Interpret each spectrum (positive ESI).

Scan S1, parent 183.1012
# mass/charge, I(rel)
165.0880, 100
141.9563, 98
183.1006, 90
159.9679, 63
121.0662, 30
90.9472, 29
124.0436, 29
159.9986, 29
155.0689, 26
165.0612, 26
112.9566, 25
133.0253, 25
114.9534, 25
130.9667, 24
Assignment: Tentative composition C10H15O3+. Much of the strong signal is not assigned to this ion. RT 52 s.

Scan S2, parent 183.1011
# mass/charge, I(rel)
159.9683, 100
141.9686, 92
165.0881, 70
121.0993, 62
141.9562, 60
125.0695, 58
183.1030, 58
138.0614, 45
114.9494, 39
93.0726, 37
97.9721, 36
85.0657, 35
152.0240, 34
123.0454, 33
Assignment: Tentative composition C10H15O3+. This scan alone may not settle the call. Much of the strong signal is not assigned to this ion. RT 59 s.

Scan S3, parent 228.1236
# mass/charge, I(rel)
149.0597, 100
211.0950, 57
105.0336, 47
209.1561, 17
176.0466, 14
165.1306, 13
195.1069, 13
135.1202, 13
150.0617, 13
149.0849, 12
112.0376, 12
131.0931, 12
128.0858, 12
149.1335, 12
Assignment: Tentative composition C11H18NO4+. RT 59 s.

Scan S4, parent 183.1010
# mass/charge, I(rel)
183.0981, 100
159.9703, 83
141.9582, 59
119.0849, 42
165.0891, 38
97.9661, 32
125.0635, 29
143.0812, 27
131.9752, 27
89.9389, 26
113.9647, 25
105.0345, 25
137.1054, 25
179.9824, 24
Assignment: Losses from the precursor: H2O to 165.0891, CH2O2 + H2O to 119.0849. Low-mass fragments fit 143.0812 C6H11N2O2+, 119.0849 C9H11+. RT 60 s.

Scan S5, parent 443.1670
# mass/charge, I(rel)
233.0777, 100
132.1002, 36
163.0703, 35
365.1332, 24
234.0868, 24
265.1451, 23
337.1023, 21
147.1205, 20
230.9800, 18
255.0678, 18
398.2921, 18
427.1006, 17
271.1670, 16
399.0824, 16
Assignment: Tentative composition C22H28NaO8+. This scan alone may not settle the call. RT 62 s.

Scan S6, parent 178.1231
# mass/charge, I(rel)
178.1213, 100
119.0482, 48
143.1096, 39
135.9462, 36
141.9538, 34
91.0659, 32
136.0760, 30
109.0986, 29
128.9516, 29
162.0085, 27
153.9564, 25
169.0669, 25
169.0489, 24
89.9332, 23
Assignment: Ion C11H16NO+, likely [M+H]+ of C11H15NO; structure open. Much of the strong signal is not assigned to this ion. RT 65 s.

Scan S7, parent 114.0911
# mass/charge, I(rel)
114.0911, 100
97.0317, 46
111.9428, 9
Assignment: Ion formula C6H12NO+; adduct and structure open. This scan alone may not settle the call. RT 66 s.

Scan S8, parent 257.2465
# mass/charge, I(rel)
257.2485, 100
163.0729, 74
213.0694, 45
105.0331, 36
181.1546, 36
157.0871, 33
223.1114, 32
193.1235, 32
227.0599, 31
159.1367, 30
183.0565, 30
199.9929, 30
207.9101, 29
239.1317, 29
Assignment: Tentative composition C16H33O2+. This scan alone may not settle the call. Much of the strong signal is not assigned to this ion. RT 68 s.

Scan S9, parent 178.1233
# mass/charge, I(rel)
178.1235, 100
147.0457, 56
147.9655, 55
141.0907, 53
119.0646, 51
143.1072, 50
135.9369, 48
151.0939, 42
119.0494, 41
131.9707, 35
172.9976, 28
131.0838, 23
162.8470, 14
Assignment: Tentative composition C11H16NO+. This scan alone may not settle the call. Much of the strong signal is not assigned to this ion. RT 75 s.

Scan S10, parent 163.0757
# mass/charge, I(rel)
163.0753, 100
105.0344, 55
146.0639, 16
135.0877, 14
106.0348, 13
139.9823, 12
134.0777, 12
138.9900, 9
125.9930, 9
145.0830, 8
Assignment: Ion C10H11O2+, likely [M+H]+ of C10H10O2; structure open. RT 84 s.

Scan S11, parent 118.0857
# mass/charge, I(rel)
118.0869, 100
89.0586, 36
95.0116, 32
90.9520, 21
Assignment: Ion formula C5H12NO2+; adduct and structure open. This scan alone may not settle the call. RT 87 s.

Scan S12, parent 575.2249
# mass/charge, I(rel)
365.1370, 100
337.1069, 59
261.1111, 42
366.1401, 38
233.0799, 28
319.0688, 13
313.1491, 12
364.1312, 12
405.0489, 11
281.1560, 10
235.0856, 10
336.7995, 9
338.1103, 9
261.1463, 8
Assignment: Ion C31H36NaO9+, likely [M+Na]+ of C31H36O9; structure open. This scan alone may not settle the call. RT 91 s.
Fragment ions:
m/z 261.1463 C14H22NaO3+
m/z 313.1491 C12H25O9+
m/z 337.1069 C20H17O5+
m/z 364.1312 C22H20O5+•

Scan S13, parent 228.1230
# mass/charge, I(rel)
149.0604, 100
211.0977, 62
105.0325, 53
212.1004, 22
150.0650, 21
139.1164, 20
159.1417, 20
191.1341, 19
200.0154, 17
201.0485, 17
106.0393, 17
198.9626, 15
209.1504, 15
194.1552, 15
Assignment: Ion formula C11H18NO4+; adduct and structure open. Much of the strong signal is not assigned to this ion. RT 94 s.

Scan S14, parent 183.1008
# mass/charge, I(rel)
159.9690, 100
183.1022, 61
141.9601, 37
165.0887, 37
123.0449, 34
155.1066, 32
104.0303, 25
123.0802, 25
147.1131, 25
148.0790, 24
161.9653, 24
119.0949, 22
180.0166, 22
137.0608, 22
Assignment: Tentative composition C10H15O3+. This scan alone may not settle the call. Much of the strong signal is not assigned to this ion. RT 95 s.

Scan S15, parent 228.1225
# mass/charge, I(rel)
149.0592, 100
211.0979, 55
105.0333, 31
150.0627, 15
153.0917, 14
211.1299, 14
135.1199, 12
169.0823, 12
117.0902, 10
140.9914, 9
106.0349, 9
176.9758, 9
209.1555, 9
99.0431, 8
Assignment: Tentatively 2-(2-Hydroxyethoxy)ethyl benzoate, O=C(OCCOCCO)c1ccccc1 (C11H14O4, [M+NH4]+). This scan alone may not settle the call. RT 95 s.
Fragment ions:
m/z 99.0431 C5H7O2+
m/z 105.0333 C7H5O+
m/z 117.0902 C6H13O2+
m/z 149.0592 C9H9O2+
m/z 153.0917 C9H13O2+
m/z 211.0979 C11H15O4+
Candidates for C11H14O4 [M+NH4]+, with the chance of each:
2-(2-Hydroxyethoxy)ethyl benzoate, O=C(OCCOCCO)c1ccccc1 (0.57)
other (0.43)

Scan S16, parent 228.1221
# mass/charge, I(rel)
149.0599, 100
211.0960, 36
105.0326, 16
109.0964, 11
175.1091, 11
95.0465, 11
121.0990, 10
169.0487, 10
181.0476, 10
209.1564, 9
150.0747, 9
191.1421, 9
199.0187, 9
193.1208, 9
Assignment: Tentatively 2-(2-Hydroxyethoxy)ethyl benzoate, O=C(OCCOCCO)c1ccccc1 (C11H14O4, [M+NH4]+). Class: Benzene and substituted derivatives. This scan alone may not settle the call. RT 97 s.
Fragment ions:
m/z 105.0326 C7H5O+
m/z 149.0599 C9H9O2+
m/z 169.0487 C8H9O4+
m/z 211.0960 C11H15O4+
Candidates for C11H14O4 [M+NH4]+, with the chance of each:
2-(2-Hydroxyethoxy)ethyl benzoate, O=C(OCCOCCO)c1ccccc1 (0.62)
other (0.38)

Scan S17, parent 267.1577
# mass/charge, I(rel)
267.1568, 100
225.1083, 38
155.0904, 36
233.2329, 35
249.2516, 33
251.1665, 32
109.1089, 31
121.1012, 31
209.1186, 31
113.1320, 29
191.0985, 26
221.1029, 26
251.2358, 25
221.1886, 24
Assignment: Low-mass fragments fit 121.1012 C9H13+, 113.1320 C8H17+. RT 99 s.

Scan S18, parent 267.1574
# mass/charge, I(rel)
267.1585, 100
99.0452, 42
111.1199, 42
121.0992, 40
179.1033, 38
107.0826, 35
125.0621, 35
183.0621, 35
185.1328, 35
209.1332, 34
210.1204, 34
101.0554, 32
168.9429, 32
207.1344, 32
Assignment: Tentative composition C13H24NaO4+. RT 102 s.

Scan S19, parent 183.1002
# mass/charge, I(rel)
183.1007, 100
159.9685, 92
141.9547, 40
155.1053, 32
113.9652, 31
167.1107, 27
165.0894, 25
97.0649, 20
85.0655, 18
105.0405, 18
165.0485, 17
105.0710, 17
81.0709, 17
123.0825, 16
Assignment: Losses from the precursor: H2O to 165.0894, CO to 155.1053. Low-mass fragments fit 85.0655 C5H9O+. RT 103 s.

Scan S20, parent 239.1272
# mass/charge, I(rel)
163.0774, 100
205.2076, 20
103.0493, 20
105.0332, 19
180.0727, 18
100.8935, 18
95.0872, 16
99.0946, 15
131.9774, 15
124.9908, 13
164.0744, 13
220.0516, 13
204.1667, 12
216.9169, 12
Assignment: Tentative composition C13H19O4+. This scan alone may not settle the call. Much of the strong signal is not assigned to this ion. RT 103 s.

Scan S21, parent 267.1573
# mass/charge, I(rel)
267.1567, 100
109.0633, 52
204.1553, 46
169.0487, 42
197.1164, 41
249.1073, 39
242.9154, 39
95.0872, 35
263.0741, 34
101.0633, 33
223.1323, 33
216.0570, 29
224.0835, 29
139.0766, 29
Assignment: Tentative composition C13H24NaO4+. Much of the strong signal is not assigned to this ion. RT 104 s.

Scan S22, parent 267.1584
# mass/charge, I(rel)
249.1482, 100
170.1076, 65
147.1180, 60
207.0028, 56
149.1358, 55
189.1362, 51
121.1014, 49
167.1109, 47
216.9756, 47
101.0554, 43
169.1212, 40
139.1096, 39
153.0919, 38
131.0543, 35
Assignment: Losses from the precursor: H2O to 249.1482. Low-mass fragments fit 153.0919 C9H13O2+, 121.1014 C9H13+. RT 111 s.

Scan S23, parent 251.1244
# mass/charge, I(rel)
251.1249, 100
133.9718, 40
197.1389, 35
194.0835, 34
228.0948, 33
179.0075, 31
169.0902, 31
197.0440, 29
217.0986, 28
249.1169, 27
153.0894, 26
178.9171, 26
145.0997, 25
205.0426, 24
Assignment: Tentative composition C12H20NaO4+. This scan alone may not settle the call. Much of the strong signal is not assigned to this ion. RT 111 s.

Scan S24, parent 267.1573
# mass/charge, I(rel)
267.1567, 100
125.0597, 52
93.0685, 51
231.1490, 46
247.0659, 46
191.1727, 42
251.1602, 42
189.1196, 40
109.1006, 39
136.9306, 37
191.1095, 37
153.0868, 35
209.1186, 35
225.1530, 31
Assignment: Tentative composition C13H24NaO4+. RT 112 s.

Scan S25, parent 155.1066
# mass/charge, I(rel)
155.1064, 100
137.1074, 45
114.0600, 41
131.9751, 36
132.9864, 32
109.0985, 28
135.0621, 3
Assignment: Tentative composition C9H15O2+. RT 112 s.

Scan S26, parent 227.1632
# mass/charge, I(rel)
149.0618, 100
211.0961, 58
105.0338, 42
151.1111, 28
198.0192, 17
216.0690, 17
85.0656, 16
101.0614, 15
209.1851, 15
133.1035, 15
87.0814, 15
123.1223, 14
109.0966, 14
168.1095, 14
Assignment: Tentative composition C13H23O3+. This spectrum alone may not be enough to confirm it. Much of the strong signal is not assigned to this ion. RT 126 s.

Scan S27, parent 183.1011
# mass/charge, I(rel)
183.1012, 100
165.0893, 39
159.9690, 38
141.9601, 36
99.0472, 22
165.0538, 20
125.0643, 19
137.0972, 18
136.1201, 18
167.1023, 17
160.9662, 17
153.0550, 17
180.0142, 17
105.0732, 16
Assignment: Tentative composition C10H15O3+. Much of the strong signal is not assigned to this ion. RT 138 s.

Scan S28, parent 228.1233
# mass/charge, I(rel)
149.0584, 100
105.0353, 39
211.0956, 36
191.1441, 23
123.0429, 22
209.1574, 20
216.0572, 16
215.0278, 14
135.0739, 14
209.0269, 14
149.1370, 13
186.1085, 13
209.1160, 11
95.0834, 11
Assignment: Ion formula C11H18NO4+; adduct and structure open. Much of the strong signal is not assigned to this ion. RT 138 s.

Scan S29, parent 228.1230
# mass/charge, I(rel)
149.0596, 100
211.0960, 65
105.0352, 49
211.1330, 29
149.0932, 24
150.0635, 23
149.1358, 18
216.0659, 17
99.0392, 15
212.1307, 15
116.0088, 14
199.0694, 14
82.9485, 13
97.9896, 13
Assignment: Tentative composition C11H18NO4+. Much of the strong signal is not assigned to this ion. RT 140 s.

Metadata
Organism or sample type: Homo sapiens
Instrument: maXis
Preparation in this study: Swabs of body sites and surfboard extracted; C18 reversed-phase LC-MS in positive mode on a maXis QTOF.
Sample: material: skin swab: Ear; method: C18 reversed phase, positive mode, maXis
Project: Surferbiome Ireland
